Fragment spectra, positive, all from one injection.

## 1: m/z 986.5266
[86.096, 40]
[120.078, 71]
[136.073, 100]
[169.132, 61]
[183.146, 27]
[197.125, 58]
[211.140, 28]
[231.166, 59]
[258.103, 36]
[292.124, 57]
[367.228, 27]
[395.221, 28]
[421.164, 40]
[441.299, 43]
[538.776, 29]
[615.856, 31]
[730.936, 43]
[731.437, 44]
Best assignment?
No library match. No confident formula. By mass alone: 86.096 C5H12N+. Commonly read as 86.096 (leucine or isoleucine immonium), though other structures fit. Elutes at 5.4 min.

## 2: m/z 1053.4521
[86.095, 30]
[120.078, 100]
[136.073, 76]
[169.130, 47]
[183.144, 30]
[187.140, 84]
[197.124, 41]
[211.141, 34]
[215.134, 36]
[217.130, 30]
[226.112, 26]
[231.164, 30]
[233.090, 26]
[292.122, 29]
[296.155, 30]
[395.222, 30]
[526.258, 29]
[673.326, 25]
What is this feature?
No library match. No confident formula. By mass alone: 86.095 C5H12N+. Commonly read as 86.095 (leucine or isoleucine immonium), though other structures fit. Elutes at 5.4 min.

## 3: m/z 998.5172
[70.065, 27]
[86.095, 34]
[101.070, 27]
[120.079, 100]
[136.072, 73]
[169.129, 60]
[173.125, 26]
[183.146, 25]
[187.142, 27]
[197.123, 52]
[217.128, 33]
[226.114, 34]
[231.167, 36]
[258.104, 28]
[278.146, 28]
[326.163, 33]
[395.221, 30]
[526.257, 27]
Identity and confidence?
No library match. No confident formula. By mass alone: 101.070 C4H9N2O+, 70.065 C4H8N+. Commonly read as 70.065 (proline immonium), though other structures fit. Elutes at 5.4 min.

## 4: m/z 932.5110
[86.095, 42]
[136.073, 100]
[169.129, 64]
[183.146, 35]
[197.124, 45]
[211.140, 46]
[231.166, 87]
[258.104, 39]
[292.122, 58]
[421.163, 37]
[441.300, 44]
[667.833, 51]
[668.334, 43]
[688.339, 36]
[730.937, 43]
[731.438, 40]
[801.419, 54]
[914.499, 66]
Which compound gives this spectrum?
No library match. No confident formula. Precursor loses H2O to 914.499. By mass alone: 86.095 C5H12N+. Commonly read as 86.095 (leucine or isoleucine immonium), though other structures fit. Elutes at 5.5 min.

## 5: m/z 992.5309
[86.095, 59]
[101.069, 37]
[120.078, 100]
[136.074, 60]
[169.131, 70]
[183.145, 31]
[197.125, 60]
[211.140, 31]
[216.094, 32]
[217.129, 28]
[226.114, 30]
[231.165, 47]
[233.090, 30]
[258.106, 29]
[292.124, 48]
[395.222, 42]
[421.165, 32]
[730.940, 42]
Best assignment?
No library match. No confident formula. By mass alone: 86.095 C5H12N+. Commonly read as 86.095 (leucine or isoleucine immonium), though other structures fit. Elutes at 5.4 min.

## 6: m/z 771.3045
[109.029, 2] (C6H5O2+)
[197.082, 2] (C10H13O4+)
[209.042, 3] (C8H10NaO5+)
[237.073, 3] (C10H14NaO5+)
[267.127, 2]
[339.102, 2]
[357.114, 1]
[367.139, 7]
[368.141, 2]
[385.148, 2]
[395.170, 2]
[399.123, 2]
[427.159, 5]
[455.189, 2]
[683.257, 3]
[711.289, 3]
[712.284, 2]
[771.303, 100] (precursor)
What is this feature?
C34H52NaO18+; most likely C34H52O18 as [M+Na]+. No structure assigned. Elutes at 7.2 min.

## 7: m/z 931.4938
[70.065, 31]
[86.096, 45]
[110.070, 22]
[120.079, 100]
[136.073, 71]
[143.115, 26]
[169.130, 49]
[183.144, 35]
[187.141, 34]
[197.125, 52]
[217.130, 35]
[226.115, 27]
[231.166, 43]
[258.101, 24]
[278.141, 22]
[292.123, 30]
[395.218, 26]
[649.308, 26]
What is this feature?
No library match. No confident formula. By mass alone: 86.096 C5H12N+, 70.065 C4H8N+. Commonly read as 86.096 (leucine or isoleucine immonium), 70.065 (proline immonium), though other structures fit. Elutes at 5.3 min.

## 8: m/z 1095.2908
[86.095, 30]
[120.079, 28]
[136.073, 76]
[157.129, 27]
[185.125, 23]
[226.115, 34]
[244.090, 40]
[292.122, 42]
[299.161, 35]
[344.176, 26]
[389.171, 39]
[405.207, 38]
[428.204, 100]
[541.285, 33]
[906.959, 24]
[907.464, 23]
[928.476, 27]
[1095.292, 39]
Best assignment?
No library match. No confident formula. By mass alone: 86.095 C5H12N+. Commonly read as 86.095 (leucine or isoleucine immonium), though other structures fit. Elutes at 5.1 min.

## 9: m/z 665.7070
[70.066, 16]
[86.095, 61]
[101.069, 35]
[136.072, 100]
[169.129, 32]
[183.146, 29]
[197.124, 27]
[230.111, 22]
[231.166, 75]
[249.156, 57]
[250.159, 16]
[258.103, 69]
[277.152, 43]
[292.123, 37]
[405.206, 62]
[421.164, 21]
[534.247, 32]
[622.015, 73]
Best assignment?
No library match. No confident formula. By mass alone: 86.095 C5H12N+, 70.066 C4H8N+. Commonly read as 86.095 (leucine or isoleucine immonium), 70.066 (proline immonium), though other structures fit. Elutes at 5.0 min.

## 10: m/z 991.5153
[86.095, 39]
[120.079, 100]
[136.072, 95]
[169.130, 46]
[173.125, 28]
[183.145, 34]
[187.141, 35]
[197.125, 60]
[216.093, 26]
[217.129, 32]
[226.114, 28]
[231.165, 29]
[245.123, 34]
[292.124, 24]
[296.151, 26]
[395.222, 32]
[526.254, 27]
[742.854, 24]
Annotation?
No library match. No confident formula. By mass alone: 86.095 C5H12N+. Commonly read as 86.095 (leucine or isoleucine immonium), though other structures fit. Elutes at 5.3 min.

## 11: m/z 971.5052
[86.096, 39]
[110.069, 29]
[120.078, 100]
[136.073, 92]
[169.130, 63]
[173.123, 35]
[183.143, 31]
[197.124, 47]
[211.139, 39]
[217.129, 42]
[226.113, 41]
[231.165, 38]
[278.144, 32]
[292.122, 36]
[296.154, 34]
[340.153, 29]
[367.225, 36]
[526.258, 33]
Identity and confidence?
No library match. No confident formula. By mass alone: 86.096 C5H12N+. Commonly read as 86.096 (leucine or isoleucine immonium), though other structures fit. Elutes at 5.3 min.

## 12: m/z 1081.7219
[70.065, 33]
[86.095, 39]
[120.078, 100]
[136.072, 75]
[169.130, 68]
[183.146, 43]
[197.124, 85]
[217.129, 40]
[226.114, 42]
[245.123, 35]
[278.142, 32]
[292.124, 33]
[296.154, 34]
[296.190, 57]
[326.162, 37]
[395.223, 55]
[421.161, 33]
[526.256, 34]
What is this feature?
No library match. No confident formula. By mass alone: 86.095 C5H12N+, 70.065 C4H8N+. Commonly read as 86.095 (leucine or isoleucine immonium), 70.065 (proline immonium), though other structures fit. Elutes at 5.3 min.

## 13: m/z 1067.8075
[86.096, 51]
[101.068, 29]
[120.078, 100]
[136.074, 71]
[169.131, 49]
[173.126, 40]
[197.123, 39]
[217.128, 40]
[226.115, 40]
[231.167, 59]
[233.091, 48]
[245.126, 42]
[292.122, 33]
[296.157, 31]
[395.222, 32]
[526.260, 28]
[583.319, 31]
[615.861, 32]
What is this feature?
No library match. No confident formula. By mass alone: 86.096 C5H12N+. Commonly read as 86.096 (leucine or isoleucine immonium), though other structures fit. Elutes at 5.5 min.

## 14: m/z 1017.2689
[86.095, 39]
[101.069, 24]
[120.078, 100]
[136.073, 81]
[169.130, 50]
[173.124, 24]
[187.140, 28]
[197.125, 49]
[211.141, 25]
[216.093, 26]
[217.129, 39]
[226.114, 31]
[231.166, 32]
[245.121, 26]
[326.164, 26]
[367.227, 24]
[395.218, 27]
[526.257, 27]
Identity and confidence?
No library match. No confident formula. By mass alone: 86.095 C5H12N+. Commonly read as 86.095 (leucine or isoleucine immonium), though other structures fit. Elutes at 5.3 min.

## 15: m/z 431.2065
[107.083, 30]
[111.046, 6]
[119.084, 100] (C9H11+)
[129.054, 11] (C6H9O3+)
[133.064, 91] (C9H9O+)
[134.067, 8]
[135.079, 93] (C9H11O+)
[136.082, 7]
[157.099, 4]
Annotation?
Ion formula probably C24H31O7+. Elutes at 6.3 min.

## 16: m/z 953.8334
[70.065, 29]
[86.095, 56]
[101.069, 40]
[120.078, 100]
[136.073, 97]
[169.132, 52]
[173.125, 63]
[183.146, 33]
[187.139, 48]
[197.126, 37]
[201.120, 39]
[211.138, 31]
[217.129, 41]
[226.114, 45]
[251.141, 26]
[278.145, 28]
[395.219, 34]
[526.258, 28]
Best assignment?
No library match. No confident formula. By mass alone: 86.095 C5H12N+, 70.065 C4H8N+. Commonly read as 86.095 (leucine or isoleucine immonium), 70.065 (proline immonium), though other structures fit. Elutes at 5.4 min.

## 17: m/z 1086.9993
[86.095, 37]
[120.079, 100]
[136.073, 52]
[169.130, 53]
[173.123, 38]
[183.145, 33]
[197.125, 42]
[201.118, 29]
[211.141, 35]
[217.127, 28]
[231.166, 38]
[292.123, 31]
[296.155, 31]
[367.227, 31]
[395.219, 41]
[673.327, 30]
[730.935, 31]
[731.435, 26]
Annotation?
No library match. No confident formula. By mass alone: 86.095 C5H12N+. Commonly read as 86.095 (leucine or isoleucine immonium), though other structures fit. Elutes at 5.4 min.

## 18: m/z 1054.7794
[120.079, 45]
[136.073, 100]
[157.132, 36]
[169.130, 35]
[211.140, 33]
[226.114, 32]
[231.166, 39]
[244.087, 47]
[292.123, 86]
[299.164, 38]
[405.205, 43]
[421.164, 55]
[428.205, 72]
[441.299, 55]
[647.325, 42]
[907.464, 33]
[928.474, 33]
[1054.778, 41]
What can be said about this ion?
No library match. No confident formula. Elutes at 5.1 min.

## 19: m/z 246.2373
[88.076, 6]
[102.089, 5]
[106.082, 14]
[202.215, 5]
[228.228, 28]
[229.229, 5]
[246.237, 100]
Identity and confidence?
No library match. No confident formula. Precursor loses H2O to 228.228. Elutes at 5.1 min.

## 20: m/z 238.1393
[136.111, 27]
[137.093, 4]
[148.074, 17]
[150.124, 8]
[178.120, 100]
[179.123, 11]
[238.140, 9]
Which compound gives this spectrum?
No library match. Tentative formulas, best first: C8H20N3O5+ 0.24. Elutes at 5.5 min.

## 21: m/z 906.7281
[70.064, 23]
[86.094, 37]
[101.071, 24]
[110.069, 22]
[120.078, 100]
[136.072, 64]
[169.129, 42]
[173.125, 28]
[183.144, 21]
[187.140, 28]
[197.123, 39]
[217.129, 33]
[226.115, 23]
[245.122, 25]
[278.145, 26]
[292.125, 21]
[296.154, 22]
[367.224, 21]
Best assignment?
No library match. No confident formula. By mass alone: 101.071 C4H9N2O+, 70.064 C4H8N+. Commonly read as 70.064 (proline immonium), though other structures fit. Elutes at 5.3 min.

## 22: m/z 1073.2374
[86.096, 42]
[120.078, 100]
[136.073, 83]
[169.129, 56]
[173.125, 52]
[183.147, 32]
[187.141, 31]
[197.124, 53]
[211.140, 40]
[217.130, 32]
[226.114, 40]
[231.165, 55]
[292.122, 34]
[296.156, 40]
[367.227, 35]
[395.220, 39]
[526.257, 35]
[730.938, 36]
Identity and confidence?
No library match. No confident formula. By mass alone: 86.096 C5H12N+. Commonly read as 86.096 (leucine or isoleucine immonium), though other structures fit. Elutes at 5.4 min.

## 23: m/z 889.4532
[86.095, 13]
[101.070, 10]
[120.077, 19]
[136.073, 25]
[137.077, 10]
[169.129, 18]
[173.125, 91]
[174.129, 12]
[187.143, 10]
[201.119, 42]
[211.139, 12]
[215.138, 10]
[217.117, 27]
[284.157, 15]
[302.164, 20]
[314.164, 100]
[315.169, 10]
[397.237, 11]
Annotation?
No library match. No confident formula. By mass alone: 101.070 C4H9N2O+, 86.095 C5H12N+. Elutes at 5.0 min.

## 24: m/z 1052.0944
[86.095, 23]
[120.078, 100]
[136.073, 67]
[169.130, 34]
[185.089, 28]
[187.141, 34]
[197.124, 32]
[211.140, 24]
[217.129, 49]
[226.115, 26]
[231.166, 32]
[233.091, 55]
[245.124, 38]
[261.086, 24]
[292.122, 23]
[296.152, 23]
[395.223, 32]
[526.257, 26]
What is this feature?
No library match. No confident formula. By mass alone: 86.095 C5H12N+. Commonly read as 86.095 (leucine or isoleucine immonium), though other structures fit. Elutes at 5.4 min.

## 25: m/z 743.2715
[109.029, 3] (C6H5O2+)
[169.051, 3] (C8H9O4+)
[209.041, 6] (C8H10NaO5+)
[237.075, 4]
[239.087, 3]
[339.100, 3]
[367.134, 6]
[385.150, 3]
[399.128, 6]
[400.124, 2]
[427.153, 4]
[683.254, 6]
[689.209, 2]
[743.271, 100] (precursor)
Best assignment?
Ion formula probably C32H48NaO18+. Elutes at 6.7 min.

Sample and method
Source given for the study: food fermentation metagenome
Acquired on: maXis
Preparation in this study: Standard ethanol extraction; C18 reversed-phase UHPLC, Bruker maXis Impact, positive polarity data-dependent LC-MS/MS.
Dose: 14 uL injection
Extract: ethanol
Food description: yogurt sample; oikos; Costco
Material: Yogurt_plain_NS_as_to_type_of_milk
Method: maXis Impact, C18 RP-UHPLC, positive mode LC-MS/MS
Dataset: GFOP - Food - Plate4 fermented
Accession: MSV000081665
